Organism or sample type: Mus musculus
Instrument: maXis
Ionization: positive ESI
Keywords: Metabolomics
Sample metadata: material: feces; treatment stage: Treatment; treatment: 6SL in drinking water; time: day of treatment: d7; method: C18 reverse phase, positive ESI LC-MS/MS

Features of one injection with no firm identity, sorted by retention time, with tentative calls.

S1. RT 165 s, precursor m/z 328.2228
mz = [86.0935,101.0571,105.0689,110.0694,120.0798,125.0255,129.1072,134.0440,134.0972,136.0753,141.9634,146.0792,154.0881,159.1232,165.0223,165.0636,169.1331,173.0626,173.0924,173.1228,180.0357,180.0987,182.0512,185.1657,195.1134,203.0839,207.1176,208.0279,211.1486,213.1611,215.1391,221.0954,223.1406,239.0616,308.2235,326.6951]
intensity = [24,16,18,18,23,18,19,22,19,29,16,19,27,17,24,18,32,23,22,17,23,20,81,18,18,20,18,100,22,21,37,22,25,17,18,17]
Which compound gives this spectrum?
Composition C16H30N3O4+; not identified further. A better scan would help confirm this. Much of the strong signal is not assigned to this ion.

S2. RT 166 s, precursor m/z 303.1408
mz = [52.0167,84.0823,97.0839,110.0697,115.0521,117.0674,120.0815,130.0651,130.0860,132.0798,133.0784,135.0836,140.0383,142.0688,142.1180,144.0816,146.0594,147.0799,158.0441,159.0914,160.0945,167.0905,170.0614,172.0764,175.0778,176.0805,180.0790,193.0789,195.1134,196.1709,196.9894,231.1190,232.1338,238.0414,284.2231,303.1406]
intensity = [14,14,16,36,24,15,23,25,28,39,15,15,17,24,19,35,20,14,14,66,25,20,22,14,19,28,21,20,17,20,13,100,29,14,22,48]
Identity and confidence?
Fragments with one fitting formula: 130.0651 C9H8N+. Possible markers: 130.0651 (indole methylene). Formula: undetermined. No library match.

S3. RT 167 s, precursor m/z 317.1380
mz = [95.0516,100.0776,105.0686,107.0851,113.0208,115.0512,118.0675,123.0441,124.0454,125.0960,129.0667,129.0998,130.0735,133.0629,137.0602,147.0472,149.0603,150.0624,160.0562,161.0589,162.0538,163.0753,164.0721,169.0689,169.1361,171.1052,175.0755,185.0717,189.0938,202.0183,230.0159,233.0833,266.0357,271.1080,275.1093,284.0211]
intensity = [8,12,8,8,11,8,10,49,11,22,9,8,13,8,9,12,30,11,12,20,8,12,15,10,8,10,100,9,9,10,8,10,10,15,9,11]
assignment = ["","","C8H9+","C8H11+","","","","C7H7O2+","","C8H13O+","","","","","C8H9O2+","","C9H9O2+","","","C10H9O2+","","C10H11O2+","","","","","C11H11O2+","","","","","","","","",""]
Best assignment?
Likely formula C18H20O5 ([M+H]+, ion C18H21O5+). Confidence 0.78.
Chance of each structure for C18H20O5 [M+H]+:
  (2-methoxyphenyl) 4-(2-methoxyphenoxy)butanoate, COc1ccccc1OCCCC(=O)Oc1ccccc1OC (0.15)
  C=C(C)C1Oc2cc(O)c(C(C)=O)cc2C1OC(=O)C(C)=CC (0.13)
  not listed (0.72)

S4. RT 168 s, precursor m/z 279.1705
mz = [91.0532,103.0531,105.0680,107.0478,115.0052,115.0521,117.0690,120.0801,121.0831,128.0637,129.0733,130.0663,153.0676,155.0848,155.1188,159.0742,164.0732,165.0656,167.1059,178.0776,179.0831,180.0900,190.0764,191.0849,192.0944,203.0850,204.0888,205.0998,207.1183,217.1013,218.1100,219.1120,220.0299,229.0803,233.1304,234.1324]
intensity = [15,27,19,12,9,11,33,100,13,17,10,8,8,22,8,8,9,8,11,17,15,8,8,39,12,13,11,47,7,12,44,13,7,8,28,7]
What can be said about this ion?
[M+H]+ of C15H22N2O3; a weak lead is Phenylalanylisoleucine, CCC(C)C(NC(=O)C(N)Cc1ccccc1)C(=O)O or something close to it.

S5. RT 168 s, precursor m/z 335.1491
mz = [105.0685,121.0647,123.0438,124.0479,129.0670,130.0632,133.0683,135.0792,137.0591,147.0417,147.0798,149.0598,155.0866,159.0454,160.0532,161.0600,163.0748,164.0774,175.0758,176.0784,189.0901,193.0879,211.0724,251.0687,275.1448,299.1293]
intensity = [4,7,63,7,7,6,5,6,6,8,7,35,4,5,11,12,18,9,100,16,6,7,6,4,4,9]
assignment = ["C8H9+","C8H9O+","C7H7O2+","","","","","C9H11O+","C8H9O2+","","C10H11O+","C9H9O2+","","","","C10H9O2+","C10H11O2+","","C11H11O2+","","C12H13O2+","","","C16H11O3+ (C2H12O3 lost)","","C18H19O4+ (2 H2O lost)"]
What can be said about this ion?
Likely formula C18H22O6 ([M+H]+, ion C18H23O6+). Confidence 0.89.

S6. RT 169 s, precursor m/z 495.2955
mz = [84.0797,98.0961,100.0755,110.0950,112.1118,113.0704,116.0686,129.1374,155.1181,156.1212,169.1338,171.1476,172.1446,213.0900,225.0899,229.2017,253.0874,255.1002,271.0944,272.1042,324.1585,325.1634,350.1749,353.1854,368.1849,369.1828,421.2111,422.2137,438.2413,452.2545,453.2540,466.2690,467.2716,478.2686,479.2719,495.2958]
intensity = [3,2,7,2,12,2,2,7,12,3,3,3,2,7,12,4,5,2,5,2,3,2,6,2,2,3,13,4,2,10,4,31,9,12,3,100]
assignment = ["C5H10N+","C6H12N+","C5H10NO+","","C7H14N+","C5H9N2O+","","C7H17N2+","C8H15N2O+","","C9H17N2O+","","C8H18N3O+","C14H13O2+","C15H13O2+","C11H25N4O+","C16H13O3+","C16H15O3+","","","C20H22NO3+","C18H21N4O2+","C22H24NO3+","C21H25N2O3+","C22H26NO4+","","C25H29N2O4+ (C3H10N2 lost)","","","C26H34N3O4+ (C2H5N lost)","","C27H36N3O4+ (CH3N lost)","","C28H36N3O4+ (NH3 lost)","","precursor"]
Best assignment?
Likely formula C28H38N4O4 ([M+H]+, ion C28H39N4O4+). Class: Macrolactams. Confidence 0.75.
Chance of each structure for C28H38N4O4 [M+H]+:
  O=C1CC2NCCCNCCCCN(CCCN1)C(=O)CCc1ccc(O)c(c1)Oc1ccc2cc1 (in silico) (0.17)
  not listed (0.83)

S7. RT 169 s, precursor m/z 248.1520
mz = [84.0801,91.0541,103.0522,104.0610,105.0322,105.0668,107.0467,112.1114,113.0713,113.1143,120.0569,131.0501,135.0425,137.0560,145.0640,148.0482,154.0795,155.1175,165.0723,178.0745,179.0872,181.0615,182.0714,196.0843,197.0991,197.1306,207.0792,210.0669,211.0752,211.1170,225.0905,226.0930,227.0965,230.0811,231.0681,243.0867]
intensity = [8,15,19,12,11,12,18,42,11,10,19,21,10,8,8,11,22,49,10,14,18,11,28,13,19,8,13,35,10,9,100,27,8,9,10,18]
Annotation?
Fragments with one fitting formula: 113.0713 C5H9N2O+, 112.1114 C7H14N+, 84.0801 C5H10N+. Formula: undetermined. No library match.

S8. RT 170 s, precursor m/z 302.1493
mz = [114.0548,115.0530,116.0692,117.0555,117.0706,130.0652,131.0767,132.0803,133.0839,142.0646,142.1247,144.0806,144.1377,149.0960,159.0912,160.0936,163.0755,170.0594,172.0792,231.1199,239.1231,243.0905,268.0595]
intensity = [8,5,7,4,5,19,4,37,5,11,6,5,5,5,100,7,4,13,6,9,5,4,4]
assignment = ["C5H8NO2+","C9H7+","","C5H9O3+","C9H9+","C9H8N+","","C9H10N+","","C10H8N+","","C10H10N+","","C10H13O+","C10H11N2+","","C10H11O2+","C11H8NO+","","","","",""]
What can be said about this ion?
Likely trp-pro, NC(Cc1c[nH]c2ccccc12)C(=O)N1CCCC1C(=O)O or a close isomer (C16H19N3O3, [M+H]+). Class: Carboxylic acids and derivatives. Confidence 0.80.
Chance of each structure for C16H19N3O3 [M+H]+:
  trp-pro, NC(Cc1c[nH]c2ccccc12)C(=O)N1CCCC1C(=O)O (0.80)
  not listed (0.20)

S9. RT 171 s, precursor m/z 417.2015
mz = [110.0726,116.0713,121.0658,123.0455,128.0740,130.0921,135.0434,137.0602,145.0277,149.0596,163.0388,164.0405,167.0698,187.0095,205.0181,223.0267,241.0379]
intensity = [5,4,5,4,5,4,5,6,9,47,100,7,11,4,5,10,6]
assignment = ["","C5H10NO2+","C8H9O+","","","","C8H7O2+","C8H9O2+","C9H5O2+","C9H9O2+","C9H7O3+","","C9H11O3+","","","",""]
What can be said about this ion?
Tentative composition C22H29N2O6+. A better scan would help confirm this. Confidence 0.80.

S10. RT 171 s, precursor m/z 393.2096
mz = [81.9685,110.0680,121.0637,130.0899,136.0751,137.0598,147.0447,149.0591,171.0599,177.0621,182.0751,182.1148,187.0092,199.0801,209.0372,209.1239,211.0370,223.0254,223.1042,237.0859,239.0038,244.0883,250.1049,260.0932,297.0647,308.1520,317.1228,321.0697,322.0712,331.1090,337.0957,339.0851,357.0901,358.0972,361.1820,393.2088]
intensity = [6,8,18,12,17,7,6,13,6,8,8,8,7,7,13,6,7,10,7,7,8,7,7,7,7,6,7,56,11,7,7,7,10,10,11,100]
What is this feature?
Precursor loses CH4O to 361.1820. Formula: undetermined. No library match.

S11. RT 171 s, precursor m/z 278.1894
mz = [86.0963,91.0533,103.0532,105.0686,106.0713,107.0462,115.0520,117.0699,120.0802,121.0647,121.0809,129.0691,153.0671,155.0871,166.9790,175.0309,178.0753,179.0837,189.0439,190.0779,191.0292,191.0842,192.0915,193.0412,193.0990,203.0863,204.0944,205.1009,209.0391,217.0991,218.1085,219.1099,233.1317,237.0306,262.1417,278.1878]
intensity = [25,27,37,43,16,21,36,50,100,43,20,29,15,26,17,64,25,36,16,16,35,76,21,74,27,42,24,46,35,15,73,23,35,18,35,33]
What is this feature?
Composition C20H24N+; not identified further. Much of the strong signal is not assigned to this ion.

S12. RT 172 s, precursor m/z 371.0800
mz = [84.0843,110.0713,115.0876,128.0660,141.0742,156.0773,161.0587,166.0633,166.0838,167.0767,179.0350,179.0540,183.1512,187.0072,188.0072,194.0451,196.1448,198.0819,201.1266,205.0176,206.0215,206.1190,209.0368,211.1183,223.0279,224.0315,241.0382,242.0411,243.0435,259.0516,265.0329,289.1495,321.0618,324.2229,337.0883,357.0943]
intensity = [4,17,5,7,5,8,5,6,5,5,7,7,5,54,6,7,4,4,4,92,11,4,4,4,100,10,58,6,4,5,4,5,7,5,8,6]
assignment = ["","","","","","","C10H9O2+","","","","C9H7O4+","","","","","C9H8NO4+","","","","","","","","","","","","","","","","","C15H14ClN2O4+ (C4H2 lost)","","",""]
What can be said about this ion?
Tentative composition C19H16ClN2O4+. A better scan would help confirm this. Confidence 0.74.

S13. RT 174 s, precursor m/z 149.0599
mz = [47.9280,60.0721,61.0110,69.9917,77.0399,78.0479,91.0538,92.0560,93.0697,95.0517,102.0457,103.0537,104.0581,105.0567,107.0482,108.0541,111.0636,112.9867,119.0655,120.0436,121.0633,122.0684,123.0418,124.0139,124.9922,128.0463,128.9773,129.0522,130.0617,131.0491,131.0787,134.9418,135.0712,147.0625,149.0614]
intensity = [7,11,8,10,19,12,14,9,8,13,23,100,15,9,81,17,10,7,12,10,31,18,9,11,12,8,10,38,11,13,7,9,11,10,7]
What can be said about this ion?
Composition C9H9O2+; not identified further.

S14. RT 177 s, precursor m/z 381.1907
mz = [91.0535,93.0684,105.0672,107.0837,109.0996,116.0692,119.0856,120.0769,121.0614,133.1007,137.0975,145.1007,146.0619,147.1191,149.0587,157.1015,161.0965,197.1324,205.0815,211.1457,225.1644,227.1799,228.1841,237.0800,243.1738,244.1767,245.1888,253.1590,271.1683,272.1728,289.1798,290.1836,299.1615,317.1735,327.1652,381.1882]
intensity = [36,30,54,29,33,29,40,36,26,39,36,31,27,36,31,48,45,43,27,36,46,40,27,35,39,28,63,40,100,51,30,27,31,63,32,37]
assignment = ["C7H7+","","","","","","C9H11+","","","C10H13+","","C11H13+","","","C9H9O2+","C12H13+","C11H13O+","C15H17+","","","C17H21+","C17H23+","","","C17H23O+","","C17H25O+","C18H21O+","C18H23O2+","","C18H25O3+ (C2H4O4 lost)","","C19H23O3+ (CH6O4 lost)","C19H25O4+ (CH2O2 + H2O lost)","","precursor"]
Best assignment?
Likely formula C20H28O7 ([M+H]+, ion C20H29O7+). Confidence 0.72.

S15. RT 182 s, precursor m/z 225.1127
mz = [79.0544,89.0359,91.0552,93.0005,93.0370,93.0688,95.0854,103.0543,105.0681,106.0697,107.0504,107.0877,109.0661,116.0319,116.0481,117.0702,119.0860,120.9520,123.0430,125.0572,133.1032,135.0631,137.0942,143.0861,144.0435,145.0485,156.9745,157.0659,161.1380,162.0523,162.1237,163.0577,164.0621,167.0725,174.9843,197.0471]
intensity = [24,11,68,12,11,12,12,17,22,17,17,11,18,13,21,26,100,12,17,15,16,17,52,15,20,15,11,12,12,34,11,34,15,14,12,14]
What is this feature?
Tentative composition C12H17O4+. A better scan would help confirm this. Much of the strong signal is not assigned to this ion.
